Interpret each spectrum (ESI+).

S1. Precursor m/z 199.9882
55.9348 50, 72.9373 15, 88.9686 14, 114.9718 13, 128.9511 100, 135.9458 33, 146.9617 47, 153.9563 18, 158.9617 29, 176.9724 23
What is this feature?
Likely inorganic or metal-containing ion. Retention time: 178 s.

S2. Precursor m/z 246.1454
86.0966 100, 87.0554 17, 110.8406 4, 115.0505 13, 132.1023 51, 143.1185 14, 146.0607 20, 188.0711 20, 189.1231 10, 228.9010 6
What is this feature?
Tentatively Gly-Gly-Leu, CC(C)CC(NC(=O)CNC(=O)CN)C(=O)O or a related isomer (C10H19N3O4, [M+H]+). Class: Carboxylic acids and derivatives. Retention time: 181 s.
Peak formulas, by exact mass: 189.1231 C8H17N2O3+ (C2H3NO lost) | 146.0607 C9H8NO+ (CH12N2O3 lost) | 143.1185 C7H15N2O+ (C3H5NO3 lost) | 132.1023 C6H14NO2+ (C4H6N2O2 lost) | 115.0505 C4H7N2O2+ (C6H13NO2 lost) | 87.0554 C3H7N2O+ (C7H13NO3 lost) | 86.0966 C5H12N+ (C5H8N2O4 lost)
Structure candidates for C10H19N3O4 [M+H]+, most likely first: Gly-Gly-Leu, CC(C)CC(NC(=O)CNC(=O)CN)C(=O)O (0.63) | Gly-Gly-Ile, CCC(C)C(NC(=O)CNC(=O)CN)C(=O)O (0.04) | other (0.33)

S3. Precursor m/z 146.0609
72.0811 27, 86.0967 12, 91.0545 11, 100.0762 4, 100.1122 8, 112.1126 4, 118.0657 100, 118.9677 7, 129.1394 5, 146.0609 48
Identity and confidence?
Composition C9H8NO+; not identified further. This scan alone may not settle the call. Retention time: 183 s.
Peak formulas, by exact mass: 146.0609 C9H8NO+ (precursor) | 118.0657 C8H8N+ (CO lost) | 91.0545 C7H7+ (C2HNO lost)

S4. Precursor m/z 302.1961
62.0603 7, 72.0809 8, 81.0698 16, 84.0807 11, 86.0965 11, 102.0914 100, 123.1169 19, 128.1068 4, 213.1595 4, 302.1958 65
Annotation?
Tentatively CC1(C)CC(OC(=O)CCC(=O)O)CC(C)(C)N1CCO (C15H27NO5, [M+H]+). Retention time: 184 s.
Peak formulas, by exact mass: 302.1958 C15H28NO5+ (precursor) | 128.1068 C7H14NO+ (C8H14O4 lost) | 123.1169 C9H15+ (C6H13NO5 lost) | 102.0914 C5H12NO+ | 86.0965 C5H12N+ | 84.0807 C5H10N+ | 81.0698 C6H9+ | 72.0809 C4H10N+ | 62.0603 C2H8NO+
Structure candidates for C15H27NO5 [M+H]+, most likely first: CC1(C)CC(OC(=O)CCC(=O)O)CC(C)(C)N1CCO (0.62) | CC1(C)CC(O)CC(C)(C)N1CCOC(=O)CCC(=O)O (0.05) | CCON1C(C)(C)CC(OC(=O)CCC(=O)O)CC1(C)C (0.04) | CC(O)N1C(C)(C)CC(OC(=O)CCC(=O)O)CC1(C)C (0.03) | other (0.26)

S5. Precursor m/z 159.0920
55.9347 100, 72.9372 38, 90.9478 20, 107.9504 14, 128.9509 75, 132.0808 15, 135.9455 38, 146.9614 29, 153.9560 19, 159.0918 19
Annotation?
Likely inorganic or metal-containing ion. Retention time: 184 s.

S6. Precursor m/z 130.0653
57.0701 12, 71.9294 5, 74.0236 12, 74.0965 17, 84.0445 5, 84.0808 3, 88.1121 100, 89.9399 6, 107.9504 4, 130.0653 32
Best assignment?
Ion formula probably C9H8N+. The call may need more than this one scan. Retention time: 185 s.

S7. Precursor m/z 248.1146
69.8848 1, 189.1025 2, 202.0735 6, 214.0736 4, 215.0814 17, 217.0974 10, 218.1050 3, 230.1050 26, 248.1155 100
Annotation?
Likely formula C11H13N5O2 ([M+H]+, ion C11H14N5O2+). Retention time: 187 s.
Peak formulas, by exact mass: 248.1155 C11H14N5O2+ (precursor) | 230.1050 C11H12N5O+ (H2O lost) | 218.1050 C10H12N5O+ (CH2O lost) | 214.0736 C10H8N5O+ (CH6O lost) | 202.0735 C9H8N5O+ (C2H6O lost)
Structure candidates for C11H13N5O2 [M+H]+, most likely first: CC(CO)c1cn2c3nc[nH]c3c(=O)n(C)c2n1 (in silico) (0.17) | other (0.83)

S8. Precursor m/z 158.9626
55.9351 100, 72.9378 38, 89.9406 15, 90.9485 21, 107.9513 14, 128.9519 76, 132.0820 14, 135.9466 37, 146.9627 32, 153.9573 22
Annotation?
Likely inorganic or metal-containing ion. Retention time: 187 s.

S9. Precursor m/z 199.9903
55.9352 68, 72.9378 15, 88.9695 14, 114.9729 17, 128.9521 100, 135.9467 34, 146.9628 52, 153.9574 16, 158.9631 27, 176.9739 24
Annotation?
Likely inorganic or metal-containing ion. Retention time: 190 s.

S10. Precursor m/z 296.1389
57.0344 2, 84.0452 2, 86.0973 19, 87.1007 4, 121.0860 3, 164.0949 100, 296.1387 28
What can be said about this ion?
Likely formula C12H17N5O4 ([M+H]+, ion C12H18N5O4+). This scan alone may not settle the call. Retention time: 192 s.
Peak formulas, by exact mass: 296.1387 C12H18N5O4+ (precursor) | 86.0973 C5H12N+
Structure candidates for C12H17N5O4 [M+H]+, most likely first: N6,N6-Dimethyladenosine, CN(C)c1ncnc2c1ncn2C1OC(CO)C(O)C1O (0.28) | other (0.72)

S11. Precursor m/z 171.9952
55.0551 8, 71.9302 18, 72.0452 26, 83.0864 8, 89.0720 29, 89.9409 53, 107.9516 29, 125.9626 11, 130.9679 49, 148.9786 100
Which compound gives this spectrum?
Likely inorganic or metal-containing ion. Retention time: 193 s.

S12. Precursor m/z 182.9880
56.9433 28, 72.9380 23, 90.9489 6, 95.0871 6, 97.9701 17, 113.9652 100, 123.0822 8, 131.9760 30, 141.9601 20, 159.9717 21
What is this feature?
Likely inorganic or metal-containing ion. Retention time: 195 s.

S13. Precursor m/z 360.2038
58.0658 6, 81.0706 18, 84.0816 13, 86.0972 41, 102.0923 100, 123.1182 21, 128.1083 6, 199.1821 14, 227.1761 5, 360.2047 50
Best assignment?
Likely formula C17H29NO7 ([M+H]+, ion C17H30NO7+). This scan alone may not settle the call. Retention time: 202 s.
Peak formulas, by exact mass: 360.2047 C17H30NO7+ (precursor) | 128.1083 C7H14NO+ | 123.1182 C9H15+ | 102.0923 C5H12NO+ | 86.0972 C5H12N+ | 84.0816 C5H10N+ | 81.0706 C6H9+ | 58.0658 C3H8N+
Structure candidates for C17H29NO7 [M+H]+, most likely first: CC1(C)CC(OC(=O)CC(CC(=O)O)C(=O)O)CC(C)(C)N1CCO (in silico) (0.11) | other (0.89)

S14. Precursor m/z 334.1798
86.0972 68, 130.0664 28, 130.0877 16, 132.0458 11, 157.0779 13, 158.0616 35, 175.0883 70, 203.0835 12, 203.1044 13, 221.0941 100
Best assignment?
Ion formula probably C17H24N3O4+. This scan alone may not settle the call. Retention time: 203 s.
Peak formulas, by exact mass: 175.0883 C10H11N2O+ (C7H13NO3 lost) | 158.0616 C10H8NO+ (C7H16N2O3 lost) | 157.0779 C10H9N2+ (C7H15NO4 lost) | 132.0458 C8H6NO+ | 130.0877 C6H12NO2+ | 130.0664 C9H8N+ | 86.0972 C5H12N+
Structure candidates for C17H23N3O4 [M+H]+, most likely first: CC(C)CC(NC(=O)C(N)CC1C(=O)Nc2ccccc21)C(=O)O (0.09) | CC(C)CC(N)C(=O)NC(CC1C(=O)Nc2ccccc21)C(=O)O (in silico) (0.05) | other (0.86)

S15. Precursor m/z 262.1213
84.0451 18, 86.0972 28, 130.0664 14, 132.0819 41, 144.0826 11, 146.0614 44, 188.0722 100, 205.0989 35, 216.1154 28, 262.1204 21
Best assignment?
Ion formula probably C10H20N3O3S+. Retention time: 204 s.
Peak formulas, by exact mass: 262.1204 C10H20N3O3S+ (precursor) | 216.1154 C9H18N3OS+ (CH2O2 lost) | 205.0989 C8H17N2O2S+ (C2H3NO lost) | 188.0722 C8H14NO2S+ (C2H6N2O lost) | 146.0614 C9H8NO+ (CH12N2O2S lost) | 132.0819 C9H10N+ (CH10N2O3S lost) | 130.0664 C9H8N+ (CH12N2O3S lost) | 86.0972 C5H12N+ (C5H8N2O3S lost) | 84.0451 C4H6NO+ (C6H14N2O2S lost)

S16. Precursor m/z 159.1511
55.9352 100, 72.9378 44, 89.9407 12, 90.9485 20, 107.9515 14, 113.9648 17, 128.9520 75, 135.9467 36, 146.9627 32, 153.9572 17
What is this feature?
Likely inorganic or metal-containing ion. Retention time: 205 s.

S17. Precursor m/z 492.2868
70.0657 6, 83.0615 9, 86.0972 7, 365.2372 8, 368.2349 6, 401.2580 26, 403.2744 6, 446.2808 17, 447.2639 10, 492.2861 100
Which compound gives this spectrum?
Ion formula probably C24H38N5O6+. This scan alone may not settle the call. Retention time: 207 s.
Peak formulas, by exact mass: 492.2861 C24H38N5O6+ (precursor) | 447.2639 C23H35N4O5+ (CH3NO lost) | 446.2808 C23H36N5O4+ (CH2O2 lost) | 403.2744 C22H35N4O3+ (C2H3NO3 lost) | 401.2580 C22H33N4O3+ (C2H5NO3 lost) | 368.2349 C22H30N3O2+ (C2H8N2O4 lost) | 86.0972 C5H12N+ | 83.0615 C4H7N2+ | 70.0657 C4H8N+

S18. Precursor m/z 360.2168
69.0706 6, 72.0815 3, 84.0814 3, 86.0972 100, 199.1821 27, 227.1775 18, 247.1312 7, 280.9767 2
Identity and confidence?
Likely formula C16H29N3O6 ([M+H]+, ion C16H30N3O6+). Retention time: 207 s.
Peak formulas, by exact mass: 227.1775 C12H23N2O2+ (C4H7NO4 lost) | 199.1821 C11H23N2O+ (C5H7NO5 lost) | 86.0972 C5H12N+ | 69.0706 C5H9+
Structure candidates for C16H29N3O6 [M+H]+, most likely first: Ile-Ile-Asp, CCC(C)C(N)C(=O)NC(C(=O)NC(CC(=O)O)C(=O)O)C(C)CC (0.11) | Ile-Leu-Asp, CCC(C)C(N)C(=O)NC(CC(C)C)C(=O)NC(CC(=O)O)C(=O)O (0.09) | Leu-Ile-Asp, CCC(C)C(NC(=O)C(N)CC(C)C)C(=O)NC(CC(=O)O)C(=O)O (0.08) | Leu-Leu-Asp, CC(C)CC(N)C(=O)NC(CC(C)C)C(=O)NC(CC(=O)O)C(=O)O (0.06) | other (0.66)

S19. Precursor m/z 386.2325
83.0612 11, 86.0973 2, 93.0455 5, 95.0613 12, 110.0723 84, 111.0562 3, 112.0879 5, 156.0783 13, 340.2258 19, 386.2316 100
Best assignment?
Ion formula probably C18H32N3O6+. Class: Carboxylic acids and derivatives. Retention time: 207 s.
Peak formulas, by exact mass: 386.2316 C18H32N3O6+ (precursor) | 340.2258 C17H30N3O4+ (CH2O2 lost) | 112.0879 C5H10N3+ | 110.0723 C5H8N3+ | 95.0613 C5H7N2+ | 93.0455 C5H5N2+ | 83.0612 C4H7N2+

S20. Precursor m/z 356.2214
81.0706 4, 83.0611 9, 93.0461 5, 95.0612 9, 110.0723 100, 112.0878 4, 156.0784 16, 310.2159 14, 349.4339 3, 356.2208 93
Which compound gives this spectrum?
Ion formula probably C17H30N3O5+. This scan alone may not settle the call. Retention time: 208 s.
Peak formulas, by exact mass: 356.2208 C17H30N3O5+ (precursor) | 310.2159 C16H28N3O3+ (CH2O2 lost) | 110.0723 C5H8N3+ | 95.0612 C5H7N2+ | 93.0461 C5H5N2+ | 83.0611 C4H7N2+

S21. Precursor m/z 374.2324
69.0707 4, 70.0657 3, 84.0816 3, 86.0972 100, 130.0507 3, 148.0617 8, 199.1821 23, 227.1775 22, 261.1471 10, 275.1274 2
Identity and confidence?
Likely formula C17H31N3O6 ([M+H]+, ion C17H32N3O6+). This scan alone may not settle the call. Retention time: 209 s.
Peak formulas, by exact mass: 227.1775 C12H23N2O2+ (C5H9NO4 lost) | 199.1821 C11H23N2O+ (C6H9NO5 lost) | 148.0617 C5H10NO4+ | 86.0972 C5H12N+ | 69.0707 C5H9+
Structure candidates for C17H31N3O6 [M+H]+, most likely first: Ile-Ile-Glu, CCC(C)C(N)C(=O)NC(C(=O)NC(CCC(=O)O)C(=O)O)C(C)CC (0.12) | Leu-Leu-Glu, CC(C)CC(N)C(=O)NC(CC(C)C)C(=O)NC(CCC(=O)O)C(=O)O (0.07) | Ile-Leu-Glu, CCC(C)C(N)C(=O)NC(CC(C)C)C(=O)NC(CCC(=O)O)C(=O)O (0.05) | Leu-Ile-Glu, CCC(C)C(NC(=O)C(N)CC(C)C)C(=O)NC(CCC(=O)O)C(=O)O (0.04) | other (0.72)

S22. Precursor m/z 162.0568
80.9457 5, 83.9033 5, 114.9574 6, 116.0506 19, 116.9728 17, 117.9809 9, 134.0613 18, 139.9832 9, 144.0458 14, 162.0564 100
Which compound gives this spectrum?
Ion formula probably C6H12NO2S+. Retention time: 209 s.

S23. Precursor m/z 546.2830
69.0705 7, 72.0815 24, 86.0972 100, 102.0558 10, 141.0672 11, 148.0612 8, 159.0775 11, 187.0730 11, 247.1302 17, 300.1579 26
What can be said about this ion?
Likely formula C23H39N5O10 ([M+H]+, ion C23H40N5O10+). This scan alone may not settle the call. Retention time: 209 s.
Peak formulas, by exact mass: 187.0730 C7H11N2O4+ | 159.0775 C6H11N2O3+ | 141.0672 C6H9N2O2+ | 102.0558 C4H8NO2+ | 86.0972 C5H12N+ | 72.0815 C4H10N+ | 69.0705 C5H9+

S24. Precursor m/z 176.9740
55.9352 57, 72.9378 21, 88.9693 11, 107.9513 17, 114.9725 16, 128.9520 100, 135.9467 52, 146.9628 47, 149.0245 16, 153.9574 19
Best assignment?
Likely inorganic or metal-containing ion. Retention time: 210 s.

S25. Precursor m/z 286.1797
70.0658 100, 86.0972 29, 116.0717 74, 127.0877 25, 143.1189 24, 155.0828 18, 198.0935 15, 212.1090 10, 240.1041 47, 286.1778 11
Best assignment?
Ion formula probably C13H24N3O4+. This scan alone may not settle the call. Retention time: 211 s.
Peak formulas, by exact mass: 286.1778 C13H24N3O4+ (precursor) | 155.0828 C7H11N2O2+ (C6H13NO2 lost) | 143.1189 C7H15N2O+ (C6H9NO3 lost) | 127.0877 C6H11N2O+ (C7H13NO3 lost) | 116.0717 C5H10NO2+ (C8H14N2O2 lost) | 86.0972 C5H12N+ | 70.0658 C4H8N+
Structure candidates for C13H23N3O4 [M+H]+, most likely first: Gly-Ile-Pro, CCC(C)C(NC(=O)CN)C(=O)N1CCCC1C(=O)O (0.25) | other (0.75)

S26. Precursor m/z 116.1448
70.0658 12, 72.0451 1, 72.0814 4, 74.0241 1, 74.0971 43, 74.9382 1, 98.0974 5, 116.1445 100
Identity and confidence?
Likely formula C7H17N ([M+H]+, ion C7H18N+). This scan alone may not settle the call. Retention time: 213 s.
Peak formulas, by exact mass: 116.1445 C7H18N+ (precursor) | 74.0971 C4H12N+ (C3H6 lost) | 72.0814 C4H10N+ (C3H8 lost)
Structure candidates for C7H17N [M+H]+, most likely first: Butylisopropylamine, CCCCNC(C)C (0.14) | methanidyl(dipropyl)azanium, [CH2-][NH+](CCC)CCC (0.03) | other (0.83)

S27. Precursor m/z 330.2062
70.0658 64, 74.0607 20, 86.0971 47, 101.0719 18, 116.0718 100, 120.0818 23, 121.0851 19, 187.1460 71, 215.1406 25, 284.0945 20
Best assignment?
Likely formula C15H27N3O5 ([M+H]+, ion C15H28N3O5+). Class: Carboxylic acids and derivatives. Retention time: 214 s.
Peak formulas, by exact mass: 215.1406 C10H19N2O3+ (C5H9NO2 lost) | 121.0851 C5H13O3+ | 120.0818 C8H10N+ | 116.0718 C5H10NO2+ | 101.0719 C4H9N2O+ | 86.0971 C5H12N+ | 74.0607 C3H8NO+ | 70.0658 C4H8N+
Structure candidates for C15H27N3O5 [M+H]+, most likely first: Thr-Ile-Pro, CCC(C)C(NC(=O)C(N)C(C)O)C(=O)N1CCCC1C(=O)O (0.17) | Thr-Leu-Pro, CC(C)CC(NC(=O)C(N)C(C)O)C(=O)N1CCCC1C(=O)O (0.09) | other (0.74)

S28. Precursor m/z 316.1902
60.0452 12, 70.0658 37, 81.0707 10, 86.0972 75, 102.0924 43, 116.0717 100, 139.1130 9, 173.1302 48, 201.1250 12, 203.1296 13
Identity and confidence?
Tentatively Leu-Ser-Pro, CC(C)CC(N)C(=O)NC(CO)C(=O)N1CCCC1C(=O)O or a related isomer (C14H25N3O5, [M+H]+). Retention time: 214 s.
Peak formulas, by exact mass: 203.1296 C10H19O4+ (C4H7N3O lost) | 201.1250 C9H17N2O3+ (C5H9NO2 lost) | 173.1302 C8H17N2O2+ (C6H9NO3 lost) | 139.1130 C9H15O+ (C5H11N3O4 lost) | 116.0717 C5H10NO2+ | 102.0924 C5H12NO+ | 86.0972 C5H12N+ | 81.0707 C6H9+ | 70.0658 C4H8N+ | 60.0452 C2H6NO+
Structure candidates for C14H25N3O5 [M+H]+, most likely first: Ser-Ile-Pro, CCC(C)C(NC(=O)C(N)CO)C(=O)N1CCCC1C(=O)O (0.05) | Ser-Leu-Pro, CC(C)CC(NC(=O)C(N)CO)C(=O)N1CCCC1C(=O)O (0.04) | Leu-Ser-Pro, CC(C)CC(N)C(=O)NC(CO)C(=O)N1CCCC1C(=O)O (0.03) | other (0.88)

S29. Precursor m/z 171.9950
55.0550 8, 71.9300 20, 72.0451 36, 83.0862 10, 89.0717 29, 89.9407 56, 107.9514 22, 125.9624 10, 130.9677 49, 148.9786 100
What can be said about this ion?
Likely inorganic or metal-containing ion. Retention time: 215 s.

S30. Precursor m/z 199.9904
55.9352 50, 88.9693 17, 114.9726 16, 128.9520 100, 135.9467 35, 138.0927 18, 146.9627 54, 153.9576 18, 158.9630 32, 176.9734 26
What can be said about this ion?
Likely inorganic or metal-containing ion. Retention time: 216 s.

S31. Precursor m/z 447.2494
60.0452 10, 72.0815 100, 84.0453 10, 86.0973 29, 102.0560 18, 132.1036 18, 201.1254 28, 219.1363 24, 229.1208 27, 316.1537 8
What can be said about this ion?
Ion formula probably C19H35N4O8+. This scan alone may not settle the call. Retention time: 217 s.
Peak formulas, by exact mass: 132.1036 C6H14NO2+ | 102.0560 C4H8NO2+ | 86.0973 C5H12N+ | 84.0453 C4H6NO+ | 72.0815 C4H10N+ | 60.0452 C2H6NO+

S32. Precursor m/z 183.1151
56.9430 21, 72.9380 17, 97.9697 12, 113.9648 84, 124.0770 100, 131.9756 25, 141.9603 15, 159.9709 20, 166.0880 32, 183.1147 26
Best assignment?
Ion formula probably C14H15+. Possibly formed in the source. Much of the strong signal is not assigned to this ion. Retention time: 218 s.

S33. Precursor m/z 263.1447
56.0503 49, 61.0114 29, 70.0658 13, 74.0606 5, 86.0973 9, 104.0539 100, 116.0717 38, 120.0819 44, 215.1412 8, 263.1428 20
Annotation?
Likely formula C11H22N2O3S ([M+H]+, ion C11H23N2O3S+). This scan alone may not settle the call. Retention time: 221 s.
Peak formulas, by exact mass: 263.1428 C11H23N2O3S+ (precursor) | 215.1412 C10H19N2O3+ (CH4S lost) | 120.0819 C8H10N+ (C3H13NO3S lost) | 116.0717 C5H10NO2+ (C6H13NOS lost) | 104.0539 C4H10NS+ (C7H13NO3 lost) | 86.0973 C5H12N+ (C6H11NO3S lost) | 74.0606 C3H8NO+ (C8H15NO2S lost) | 70.0658 C4H8N+ (C7H15NO3S lost) | 61.0114 C2H5S+ | 56.0503 C3H6N+
Structure candidates for C11H22N2O3S [M+H]+, most likely first: methionylisoleucine, CCC(C)C(NC(=O)C(N)CCSC)C(=O)O (0.30) | Met-Leu, CSCCC(N)C(=O)NC(CC(C)C)C(=O)O (0.13) | other (0.57)

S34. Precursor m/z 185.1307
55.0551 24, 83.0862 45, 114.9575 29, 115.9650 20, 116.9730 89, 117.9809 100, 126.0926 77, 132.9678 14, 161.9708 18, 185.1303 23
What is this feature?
Ion formula probably C9H17N2O2+. This scan alone may not settle the call. Much of the strong signal is not assigned to this ion. Retention time: 222 s.

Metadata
Source: Mus musculus
Instrument: Q Exactive
Study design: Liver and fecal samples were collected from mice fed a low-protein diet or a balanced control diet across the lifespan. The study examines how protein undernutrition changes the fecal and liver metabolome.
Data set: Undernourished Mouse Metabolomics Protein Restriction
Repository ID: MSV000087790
